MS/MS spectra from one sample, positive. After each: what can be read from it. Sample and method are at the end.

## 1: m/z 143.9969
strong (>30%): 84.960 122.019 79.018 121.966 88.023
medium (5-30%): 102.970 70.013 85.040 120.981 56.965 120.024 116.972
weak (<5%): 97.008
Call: By mass alone: 79.018 C5H3O+. Observed at 421 s.

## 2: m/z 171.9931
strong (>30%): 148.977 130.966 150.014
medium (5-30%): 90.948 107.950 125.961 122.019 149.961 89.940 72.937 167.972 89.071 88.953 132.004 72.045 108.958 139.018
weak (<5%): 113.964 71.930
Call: Reads as inorganic or metal-containing ion. (p = 0.80). Observed at 423 s.

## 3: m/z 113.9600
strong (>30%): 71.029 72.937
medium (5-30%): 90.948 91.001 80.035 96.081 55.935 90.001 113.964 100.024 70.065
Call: No annotation. Observed at 423 s.

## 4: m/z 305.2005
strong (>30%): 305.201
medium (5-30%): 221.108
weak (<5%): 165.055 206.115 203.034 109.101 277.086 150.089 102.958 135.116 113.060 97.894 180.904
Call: By mass alone: 113.060 C6H9O2+, 109.101 C8H13+. Observed at 425 s.

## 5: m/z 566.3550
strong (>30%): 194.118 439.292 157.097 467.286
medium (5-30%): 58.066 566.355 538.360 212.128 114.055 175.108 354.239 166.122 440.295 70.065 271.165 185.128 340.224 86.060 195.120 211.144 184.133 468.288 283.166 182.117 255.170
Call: Tentatively CCC1OC(=O)CCNC(=O)C(C)N(C)C(=O)C(C(C)C)N(C)C(=O)C(C(C)CC)NC(=O)C2CCCN2C1=O or a related isomer (C28H47N5O7, [M+H]+). Class: Peptidomimetics. (p = 0.52). Observed at 429 s.
Assigned peaks: 58.066 C3H8N+ | 70.065 C4H8N+ | 86.060 C4H8NO+ | 114.055 C5H8NO2+ | 157.097 C7H13N2O2+ | 166.122 C10H16NO+ | 175.108 C7H15N2O3+ | 182.117 C10H16NO2+ | 184.133 C10H18NO2+ | 185.128 C9H17N2O2+ | 194.118 C11H16NO2+ | 211.144 C11H19N2O2+ | 212.128 C11H18NO3+ | 255.170 C13H23N2O3+ | 271.165 C13H23N2O4+ | 283.166 C14H23N2O4+ | 340.224 C17H30N3O4+ | 354.239 C18H32N3O4+ | 439.292 C22H39N4O5+ | 467.286 C23H39N4O6+ (C5H9NO lost) | 538.360 C27H48N5O6+ (CO lost) | 566.355 C28H48N5O7+ precursor

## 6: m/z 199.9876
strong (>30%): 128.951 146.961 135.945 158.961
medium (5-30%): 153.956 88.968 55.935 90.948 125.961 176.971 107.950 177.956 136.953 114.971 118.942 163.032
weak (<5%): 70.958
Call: Reads as inorganic or metal-containing ion. (p = 0.80). Observed at 433 s.

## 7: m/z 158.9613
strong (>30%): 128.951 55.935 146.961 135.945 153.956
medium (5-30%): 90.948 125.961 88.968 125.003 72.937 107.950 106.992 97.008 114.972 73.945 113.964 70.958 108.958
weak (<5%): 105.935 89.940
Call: Reads as inorganic or metal-containing ion. (p = 0.80). Observed at 437 s.

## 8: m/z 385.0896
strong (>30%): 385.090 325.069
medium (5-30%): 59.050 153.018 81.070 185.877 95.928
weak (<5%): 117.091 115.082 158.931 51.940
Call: Ion formula probably C18H18NaO8+. (p = 0.82). Observed at 438 s.
Assigned peaks: 59.050 C3H7O+ | 81.070 C6H9+ | 117.091 C6H13O2+ | 153.018 C7H5O4+ | 325.069 C16H14NaO6+ (C2H4O2 lost) | 385.090 C18H18NaO8+ precursor
Chance of each structure for C18H18O8 [M+Na]+: COC1=CC(=O)c2c(O)c3c(c(O)c2C1=O)CC(C)(O)C(OC(C)=O)C3: 16% | not listed: 84%

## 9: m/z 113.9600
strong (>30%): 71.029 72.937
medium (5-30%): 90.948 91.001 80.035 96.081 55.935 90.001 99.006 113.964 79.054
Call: No annotation. Observed at 439 s.

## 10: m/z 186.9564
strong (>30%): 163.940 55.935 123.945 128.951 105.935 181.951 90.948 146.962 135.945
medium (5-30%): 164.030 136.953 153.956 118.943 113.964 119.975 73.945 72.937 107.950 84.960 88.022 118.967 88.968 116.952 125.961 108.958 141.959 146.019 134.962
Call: Reads as inorganic or metal-containing ion. (p = 0.80). Observed at 442 s.

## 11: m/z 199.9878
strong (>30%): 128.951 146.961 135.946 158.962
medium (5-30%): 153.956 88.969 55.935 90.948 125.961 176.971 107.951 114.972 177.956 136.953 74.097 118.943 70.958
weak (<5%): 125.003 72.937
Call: Reads as inorganic or metal-containing ion. (p = 0.80). Observed at 445 s.

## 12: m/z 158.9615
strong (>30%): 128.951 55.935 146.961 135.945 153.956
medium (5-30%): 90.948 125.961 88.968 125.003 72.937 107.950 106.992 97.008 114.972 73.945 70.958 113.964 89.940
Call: Reads as inorganic or metal-containing ion. (p = 0.80). Observed at 448 s.

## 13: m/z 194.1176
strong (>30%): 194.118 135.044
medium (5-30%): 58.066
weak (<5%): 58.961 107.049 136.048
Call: Tentatively (4-carboxyphenyl)methyl-trimethylazanium, C[N+](C)(C)Cc1ccc(C(=O)O)cc1 (C11H16NO2, [M]+). (p = 0.57). Observed at 450 s.
Assigned peaks: 58.066 C3H8N+ | 107.049 C7H7O+ (C4H9NO lost) | 135.044 C8H7O2+ (C3H9N lost) | 194.118 C11H16NO2+ precursor
Chance of each structure for C11H16NO2 [M]+: (4-carboxyphenyl)methyl-trimethylazanium, C[N+](C)(C)Cc1ccc(C(=O)O)cc1: 57% | (3-carboxyphenyl)methyl-trimethylazanium, C[N+](C)(C)Cc1cccc(C(=O)O)c1: 6% | not listed: 37%

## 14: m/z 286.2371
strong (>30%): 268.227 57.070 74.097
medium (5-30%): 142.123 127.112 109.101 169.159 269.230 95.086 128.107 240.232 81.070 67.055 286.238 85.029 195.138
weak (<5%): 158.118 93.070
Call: Tentatively the lipid FA 12:1;O2 amide of isobutylamine (C16H31NO3, [M+H]+). (p = 0.74). Observed at 453 s.
Assigned peaks: 57.070 C4H9+ | 67.055 C5H7+ | 74.097 C4H12N+ | 81.070 C6H9+ | 85.029 C4H5O2+ | 93.070 C7H9+ | 95.086 C7H11+ | 109.101 C8H13+ | 127.112 C8H15O+ | 128.107 C7H14NO+ | 142.123 C8H16NO+ | 158.118 C8H16NO2+ | 169.159 C11H21O+ | 240.232 C15H30NO+ (CH2O2 lost) | 268.227 C16H30NO2+ (H2O lost) | 286.238 C16H32NO3+ precursor

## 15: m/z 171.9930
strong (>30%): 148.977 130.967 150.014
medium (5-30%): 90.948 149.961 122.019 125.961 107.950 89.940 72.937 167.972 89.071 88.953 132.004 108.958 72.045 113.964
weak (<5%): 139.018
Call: Reads as inorganic or metal-containing ion. (p = 0.80). Observed at 455 s.

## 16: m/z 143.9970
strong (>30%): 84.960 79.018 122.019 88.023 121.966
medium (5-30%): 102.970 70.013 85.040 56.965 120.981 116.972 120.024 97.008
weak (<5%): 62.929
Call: By mass alone: 79.018 C5H3O+. Observed at 459 s.

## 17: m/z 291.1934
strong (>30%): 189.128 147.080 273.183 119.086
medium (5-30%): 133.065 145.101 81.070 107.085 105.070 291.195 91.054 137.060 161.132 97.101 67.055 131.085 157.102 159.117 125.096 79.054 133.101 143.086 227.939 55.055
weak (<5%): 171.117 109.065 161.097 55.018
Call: Losses from the precursor: H2O to 273.183. By mass alone: 161.132 C12H17+, 133.101 C10H13+, 131.085 C10H11+, 125.096 C8H13O+, 107.085 C8H11+, 97.101 C7H13+, 91.054 C7H7+, 81.070 C6H9+, 79.054 C6H7+, 67.055 C5H7+, 55.055 C4H7+. Formula candidates: C16H28NaO3+, score 0.25. Observed at 468 s.

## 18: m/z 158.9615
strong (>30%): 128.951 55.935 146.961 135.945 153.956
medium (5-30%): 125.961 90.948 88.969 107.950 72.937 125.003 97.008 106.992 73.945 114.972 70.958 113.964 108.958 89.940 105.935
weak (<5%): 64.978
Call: Reads as inorganic or metal-containing ion. (p = 0.80). Observed at 471 s.

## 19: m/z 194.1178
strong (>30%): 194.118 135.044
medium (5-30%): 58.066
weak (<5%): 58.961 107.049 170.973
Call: Tentatively (4-carboxyphenyl)methyl-trimethylazanium, C[N+](C)(C)Cc1ccc(C(=O)O)cc1 (C11H16NO2, [M]+). (p = 0.57). Observed at 472 s.
Assigned peaks: 58.066 C3H8N+ | 107.049 C7H7O+ (C4H9NO lost) | 135.044 C8H7O2+ (C3H9N lost) | 194.118 C11H16NO2+ precursor
Chance of each structure for C11H16NO2 [M]+: (4-carboxyphenyl)methyl-trimethylazanium, C[N+](C)(C)Cc1ccc(C(=O)O)cc1: 57% | (3-carboxyphenyl)methyl-trimethylazanium, C[N+](C)(C)Cc1cccc(C(=O)O)c1: 6% | not listed: 37%

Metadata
Acquired on: Q-Exactive plus
Study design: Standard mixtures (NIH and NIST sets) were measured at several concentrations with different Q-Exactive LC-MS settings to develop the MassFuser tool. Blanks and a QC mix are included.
Dose: concentration level 1
Material: NIH standard mixture
Method: MS1 resolution 17K, TOP8
Run type: standard
Dataset: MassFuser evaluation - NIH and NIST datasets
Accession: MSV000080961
